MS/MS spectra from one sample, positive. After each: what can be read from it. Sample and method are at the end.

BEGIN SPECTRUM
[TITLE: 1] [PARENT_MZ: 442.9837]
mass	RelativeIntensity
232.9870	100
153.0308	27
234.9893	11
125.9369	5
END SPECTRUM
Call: Reads as inorganic or metal-containing ion. (p = 0.80). RT = 2.1 min

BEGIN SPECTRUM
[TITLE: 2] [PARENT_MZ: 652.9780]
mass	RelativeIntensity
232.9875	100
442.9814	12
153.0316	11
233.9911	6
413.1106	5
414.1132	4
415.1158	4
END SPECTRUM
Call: Reads as inorganic or metal-containing ion. (p = 0.80). RT = 2.2 min

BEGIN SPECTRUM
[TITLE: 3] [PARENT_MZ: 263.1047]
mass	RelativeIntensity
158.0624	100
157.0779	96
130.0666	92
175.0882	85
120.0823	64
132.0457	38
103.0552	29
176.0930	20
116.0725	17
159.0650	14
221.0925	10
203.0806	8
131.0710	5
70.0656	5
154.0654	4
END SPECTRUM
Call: Ion C13H15N2O4+, likely [M+H]+ of C13H14N2O4; structure open. This scan alone may not settle the call. (p = 0.91). RT = 2.5 min.
Peak assignments: 221.0925 = C11H13N2O3+ (C2H2O lost) | 175.0882 = C10H11N2O+ (C3H4O3 lost) | 158.0624 = C10H8NO+ (C3H7NO3 lost) | 157.0779 = C10H9N2+ (C3H6O4 lost) | 154.0654 = C11H8N+ (C2H7NO4 lost) | 132.0457 = C8H6NO+ (C5H9NO3 lost) | 130.0666 = C9H8N+ (C4H7NO4 lost) | 120.0823 = C8H10N+ (C5H5NO4 lost) | 116.0725 = C5H10NO2+ (C8H5NO2 lost) | 103.0552 = C8H7+ (C5H8N2O4 lost) | 70.0656 = C4H8N+ (C9H7NO4 lost)
Candidates for C13H14N2O4 [M+H]+, with the chance of each: 2-acetamido-3-(2-oxo-1,3-dihydroindol-3-yl)propanoic acid, CC(=O)NC(CC1C(=O)Nc2ccccc21)C(=O)O (30%) | CC(=O)N1C(C(=O)O)CC2(O)c3ccccc3NC12 (16%) | something else (54%)

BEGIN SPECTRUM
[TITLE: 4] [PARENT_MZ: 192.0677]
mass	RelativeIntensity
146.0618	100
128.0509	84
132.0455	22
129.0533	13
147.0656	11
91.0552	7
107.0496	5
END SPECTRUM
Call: Likely (2-oxo-2,3-dihydro-1H-indol-3-yl)acetic acid, O=C(O)CC1C(O)=Nc2ccccc21 (C10H9NO3, [M+H]+). Class: Indoles and derivatives. This scan alone may not settle the call. (p = 0.78). RT = 2.7 min.
Peak assignments: 146.0618 = C9H8NO+ (CH2O2 lost) | 132.0455 = C8H6NO+ from *C1C(O)=Nc2ccccc21 | 128.0509 = C9H6N+ (CH2O2 + H2O lost) | 107.0496 = C7H7O+ (C3H3NO2 lost) | 91.0552 = C7H7+ benzyl/tropylium
Candidates for C10H9NO3 [M+H]+, with the chance of each: (2-oxo-2,3-dihydro-1H-indol-3-yl)acetic acid, O=C(O)CC1C(O)=Nc2ccccc21 (78%) | something else (22%)

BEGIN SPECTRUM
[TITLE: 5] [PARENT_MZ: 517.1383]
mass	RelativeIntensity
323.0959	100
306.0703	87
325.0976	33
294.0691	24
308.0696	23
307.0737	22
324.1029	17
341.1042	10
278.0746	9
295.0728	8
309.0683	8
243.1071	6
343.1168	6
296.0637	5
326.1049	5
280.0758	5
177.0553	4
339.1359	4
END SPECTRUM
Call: Tentative composition C25H26ClN2O8+. (p = 0.66). RT = 3.0 min.
Peak assignments: 308.0696 = C15H15ClNO4+ | 306.0703 = C19H13ClNO+ | 294.0691 = C18H13ClNO+ | 278.0746 = C18H13ClN+ | 177.0553 = C10H9O3+

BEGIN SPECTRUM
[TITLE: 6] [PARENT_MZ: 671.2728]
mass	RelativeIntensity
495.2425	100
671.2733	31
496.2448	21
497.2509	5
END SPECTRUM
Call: Candidate ion formulas, none certain: C33H44NaO13+ (100% of fragment height). Mass differences fit C6H8O6 to 495.2425. RT = 3.0 min

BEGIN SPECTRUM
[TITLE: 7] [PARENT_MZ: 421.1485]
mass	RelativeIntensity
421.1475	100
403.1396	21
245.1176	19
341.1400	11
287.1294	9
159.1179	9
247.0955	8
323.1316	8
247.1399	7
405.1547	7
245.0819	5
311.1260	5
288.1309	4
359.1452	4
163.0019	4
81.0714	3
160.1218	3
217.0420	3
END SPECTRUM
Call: Mass differences fit H2O to 403.1396, C6H8O6 to 245.1176. Low-mass fragments fit 81.0714 C6H9+. RT = 3.5 min

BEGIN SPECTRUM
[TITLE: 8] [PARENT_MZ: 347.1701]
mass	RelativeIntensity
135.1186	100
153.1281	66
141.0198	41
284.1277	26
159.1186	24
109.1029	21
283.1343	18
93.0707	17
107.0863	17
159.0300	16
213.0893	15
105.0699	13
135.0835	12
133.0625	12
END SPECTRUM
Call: Tentative composition C16H27O8+. This scan alone may not settle the call. (p = 0.85). RT = 3.5 min.
Peak assignments: 159.1186 = C12H15+ (C4H12O8 lost) | 159.0300 = C6H7O5+ (C10H20O3 lost) | 153.1281 = C10H17O+ (C6H10O7 lost) | 141.0198 = C6H5O4+ | 135.1186 = C10H15+ | 109.1029 = C8H13+ | 107.0863 = C8H11+ | 105.0699 = C8H9+ | 93.0707 = C7H9+

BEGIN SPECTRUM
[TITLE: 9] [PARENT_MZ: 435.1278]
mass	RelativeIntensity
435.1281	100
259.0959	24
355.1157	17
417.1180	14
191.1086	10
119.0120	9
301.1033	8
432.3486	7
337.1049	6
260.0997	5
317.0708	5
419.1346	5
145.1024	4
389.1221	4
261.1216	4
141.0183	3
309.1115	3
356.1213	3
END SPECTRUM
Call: Mass differences fit H2O to 417.1180, CH2O2 to 389.1221, C6H8O6 to 259.0959. RT = 3.6 min

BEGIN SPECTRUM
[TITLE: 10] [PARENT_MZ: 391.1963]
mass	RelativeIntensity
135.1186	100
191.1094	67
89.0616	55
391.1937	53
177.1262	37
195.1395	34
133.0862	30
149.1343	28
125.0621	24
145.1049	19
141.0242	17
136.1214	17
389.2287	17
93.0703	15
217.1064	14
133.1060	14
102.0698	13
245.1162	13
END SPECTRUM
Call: Low-mass fragments fit 149.1343 C11H17+, 135.1186 C10H15+, 125.0621 C7H9O2+, 89.0616 C4H9O2+. RT = 3.7 min

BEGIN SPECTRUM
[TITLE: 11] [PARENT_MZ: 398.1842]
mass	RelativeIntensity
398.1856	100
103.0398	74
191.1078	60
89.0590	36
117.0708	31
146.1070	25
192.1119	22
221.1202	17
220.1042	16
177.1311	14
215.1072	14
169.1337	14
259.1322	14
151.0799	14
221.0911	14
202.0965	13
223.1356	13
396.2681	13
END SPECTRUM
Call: Low-mass fragments fit 103.0398 C4H7O3+, 89.0590 C4H9O2+. RT = 3.7 min

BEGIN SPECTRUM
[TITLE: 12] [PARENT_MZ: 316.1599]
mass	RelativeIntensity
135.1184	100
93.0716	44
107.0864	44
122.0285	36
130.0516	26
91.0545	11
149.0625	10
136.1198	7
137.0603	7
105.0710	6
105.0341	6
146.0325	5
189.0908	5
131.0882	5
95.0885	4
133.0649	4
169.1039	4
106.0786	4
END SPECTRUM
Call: Tentative composition C15H26NO4S+. This scan alone may not settle the call. (p = 0.75). RT = 3.7 min.
Peak assignments: 169.1039 = C13H13+ (C2H13NO4S lost) | 149.0625 = C9H9O2+ (C6H17NO2S lost) | 137.0603 = C8H9O2+ (C7H17NO2S lost) | 135.1184 = C10H15+ (C5H11NO4S lost) | 133.0649 = C9H9O+ (C6H17NO3S lost) | 131.0882 = C10H11+ (C5H15NO4S lost) | 130.0516 = C5H8NO3+ (C10H18OS lost) | 122.0285 = C3H8NO2S+ (C12H18O2 lost) | 107.0864 = C8H11+ | 105.0710 = C8H9+ | 105.0341 = C7H5O+ | 93.0716 = C7H9+ | 91.0545 = C7H7+

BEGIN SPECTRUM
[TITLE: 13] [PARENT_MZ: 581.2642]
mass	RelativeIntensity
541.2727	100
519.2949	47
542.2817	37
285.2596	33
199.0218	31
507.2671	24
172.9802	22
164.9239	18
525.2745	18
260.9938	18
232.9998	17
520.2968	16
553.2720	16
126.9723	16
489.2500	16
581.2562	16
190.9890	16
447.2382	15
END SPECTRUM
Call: Mass differences fit CO to 553.2720, C2H2O3 to 507.2671. RT = 5.1 min

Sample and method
Organism or sample type: Homo sapiens
Instrument: maXis
Treatment: after probiotic supplement
Method: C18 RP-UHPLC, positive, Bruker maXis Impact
Clinical group: pregnant
Material: urine
Study: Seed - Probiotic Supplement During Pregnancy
